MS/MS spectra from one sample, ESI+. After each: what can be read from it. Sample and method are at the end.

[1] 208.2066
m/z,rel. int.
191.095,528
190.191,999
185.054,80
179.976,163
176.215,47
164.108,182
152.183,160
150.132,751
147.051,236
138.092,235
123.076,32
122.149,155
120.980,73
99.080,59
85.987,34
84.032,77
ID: Ion formula probably C14H26N+. Much of the strong signal is not assigned to this ion. Retention 0.5 min.

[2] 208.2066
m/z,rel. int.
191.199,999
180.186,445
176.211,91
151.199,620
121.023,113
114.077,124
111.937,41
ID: Ion formula probably C14H26N+. Much of the strong signal is not assigned to this ion. Retention 1.1 min.

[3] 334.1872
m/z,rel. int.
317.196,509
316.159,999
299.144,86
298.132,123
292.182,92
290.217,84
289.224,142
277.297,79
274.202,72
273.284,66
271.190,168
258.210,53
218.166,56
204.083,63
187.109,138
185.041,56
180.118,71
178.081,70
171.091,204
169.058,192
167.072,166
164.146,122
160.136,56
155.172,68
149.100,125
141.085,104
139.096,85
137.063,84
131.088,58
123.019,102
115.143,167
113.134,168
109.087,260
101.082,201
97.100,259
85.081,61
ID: By mass alone: 123.019 C5H3N2O2+, 101.082 C3H9N4+. Retention 1.1 min.

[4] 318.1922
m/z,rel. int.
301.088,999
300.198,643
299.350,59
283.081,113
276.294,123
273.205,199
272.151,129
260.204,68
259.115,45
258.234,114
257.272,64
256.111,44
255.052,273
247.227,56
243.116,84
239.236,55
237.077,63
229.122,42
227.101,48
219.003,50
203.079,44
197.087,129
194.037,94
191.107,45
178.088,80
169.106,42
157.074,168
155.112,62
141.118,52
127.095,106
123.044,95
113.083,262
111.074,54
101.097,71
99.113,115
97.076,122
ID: Precursor loses C2H6O to 272.151. By mass alone: 97.076 C5H9N2+. Retention 0.4 min.

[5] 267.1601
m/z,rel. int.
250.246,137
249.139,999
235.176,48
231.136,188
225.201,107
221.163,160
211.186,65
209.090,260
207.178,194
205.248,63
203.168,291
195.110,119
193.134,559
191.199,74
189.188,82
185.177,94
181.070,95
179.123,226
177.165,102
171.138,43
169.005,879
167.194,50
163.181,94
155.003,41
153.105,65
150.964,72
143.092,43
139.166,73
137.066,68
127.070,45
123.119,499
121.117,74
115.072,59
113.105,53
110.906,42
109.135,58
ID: Composition C15H23O4+; not identified further. A better scan would help confirm this. Much of the strong signal is not assigned to this ion. Retention 0.9 min.

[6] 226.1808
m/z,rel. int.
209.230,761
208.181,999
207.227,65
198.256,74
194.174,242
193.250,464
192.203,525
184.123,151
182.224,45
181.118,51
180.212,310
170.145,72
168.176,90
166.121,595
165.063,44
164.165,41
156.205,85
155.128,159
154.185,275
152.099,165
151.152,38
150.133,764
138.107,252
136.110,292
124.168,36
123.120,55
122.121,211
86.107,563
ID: Ion formula probably C13H24NO2+. Much of the strong signal is not assigned to this ion. Retention 0.3 min.

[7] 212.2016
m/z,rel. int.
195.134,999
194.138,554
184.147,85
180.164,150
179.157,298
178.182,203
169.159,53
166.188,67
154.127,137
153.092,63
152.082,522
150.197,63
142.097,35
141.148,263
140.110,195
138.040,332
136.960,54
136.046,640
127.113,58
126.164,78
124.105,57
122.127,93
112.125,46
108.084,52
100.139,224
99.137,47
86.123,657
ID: Ion formula probably C13H26NO+. A better scan would help confirm this. Much of the strong signal is not assigned to this ion. Retention 0.0 min.

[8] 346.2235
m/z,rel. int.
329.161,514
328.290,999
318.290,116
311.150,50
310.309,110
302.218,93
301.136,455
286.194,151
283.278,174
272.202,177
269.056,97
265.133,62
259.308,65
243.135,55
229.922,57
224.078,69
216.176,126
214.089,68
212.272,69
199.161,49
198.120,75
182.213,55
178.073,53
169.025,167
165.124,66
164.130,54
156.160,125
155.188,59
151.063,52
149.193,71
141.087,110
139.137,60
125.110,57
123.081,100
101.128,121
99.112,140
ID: By mass alone: 165.124 C6H17N2O3+, 123.081 C8H11O+. Retention 1.2 min.

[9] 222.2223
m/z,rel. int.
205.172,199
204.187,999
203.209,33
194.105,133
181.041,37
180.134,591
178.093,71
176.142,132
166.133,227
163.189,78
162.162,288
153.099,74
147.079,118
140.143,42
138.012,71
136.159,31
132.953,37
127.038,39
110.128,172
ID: Ion formula probably C15H28N+. Much of the strong signal is not assigned to this ion. Retention 0.6 min.

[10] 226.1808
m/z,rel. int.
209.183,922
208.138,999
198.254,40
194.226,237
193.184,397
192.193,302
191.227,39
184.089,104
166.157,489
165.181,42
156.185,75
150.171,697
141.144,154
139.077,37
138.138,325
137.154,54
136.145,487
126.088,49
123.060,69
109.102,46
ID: Ion formula probably C13H24NO2+. Much of the strong signal is not assigned to this ion. Retention 0.8 min.

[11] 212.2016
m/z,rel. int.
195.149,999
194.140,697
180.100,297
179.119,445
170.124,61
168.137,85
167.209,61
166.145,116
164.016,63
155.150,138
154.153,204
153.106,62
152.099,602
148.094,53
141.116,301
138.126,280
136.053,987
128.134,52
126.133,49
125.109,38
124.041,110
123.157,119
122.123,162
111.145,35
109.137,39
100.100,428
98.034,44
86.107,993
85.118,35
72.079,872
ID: Ion formula probably C13H26NO+. Much of the strong signal is not assigned to this ion. Retention 0.9 min.

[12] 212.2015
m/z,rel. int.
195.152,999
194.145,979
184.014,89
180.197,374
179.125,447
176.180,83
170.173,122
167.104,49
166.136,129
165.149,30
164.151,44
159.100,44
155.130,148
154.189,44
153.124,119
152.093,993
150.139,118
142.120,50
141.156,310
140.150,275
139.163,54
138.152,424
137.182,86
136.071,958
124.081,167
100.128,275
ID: Ion formula probably C13H26NO+. Much of the strong signal is not assigned to this ion. Retention 0.6 min.

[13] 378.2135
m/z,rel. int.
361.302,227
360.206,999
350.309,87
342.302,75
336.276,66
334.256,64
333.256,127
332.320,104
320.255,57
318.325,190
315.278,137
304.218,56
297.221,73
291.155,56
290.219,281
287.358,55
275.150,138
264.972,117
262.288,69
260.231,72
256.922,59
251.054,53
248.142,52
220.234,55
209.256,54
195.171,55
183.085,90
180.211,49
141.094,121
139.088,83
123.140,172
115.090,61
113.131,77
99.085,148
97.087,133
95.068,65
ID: Not annotated. Retention 1.2 min.

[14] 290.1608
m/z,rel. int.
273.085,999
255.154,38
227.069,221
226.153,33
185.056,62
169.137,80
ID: Composition C13H24NO6+; not identified further. A better scan would help confirm this. Much of the strong signal is not assigned to this ion. Retention 1.2 min.

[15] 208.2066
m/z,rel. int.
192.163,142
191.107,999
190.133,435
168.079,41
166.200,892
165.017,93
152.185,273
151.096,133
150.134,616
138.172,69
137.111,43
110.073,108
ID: Ion formula probably C14H26N+. Much of the strong signal is not assigned to this ion. Retention 0.0 min.

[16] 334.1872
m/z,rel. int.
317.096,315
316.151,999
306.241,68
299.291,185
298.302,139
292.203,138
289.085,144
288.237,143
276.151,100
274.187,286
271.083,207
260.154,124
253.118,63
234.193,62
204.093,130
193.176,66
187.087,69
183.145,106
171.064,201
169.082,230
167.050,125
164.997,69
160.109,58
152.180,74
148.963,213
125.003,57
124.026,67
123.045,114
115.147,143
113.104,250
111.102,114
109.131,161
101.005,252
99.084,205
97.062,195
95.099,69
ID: Ion formula probably C15H28NO7+. The call may need more than this one scan. Much of the strong signal is not assigned to this ion. Retention 0.0 min.

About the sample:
Sample origin: Homo sapiens
MS platform: LTQ Orbitrap Velos
Run details: time: 24 h; treatment: mock infection; material: cells; strain: HEK293T-ACE2
Project: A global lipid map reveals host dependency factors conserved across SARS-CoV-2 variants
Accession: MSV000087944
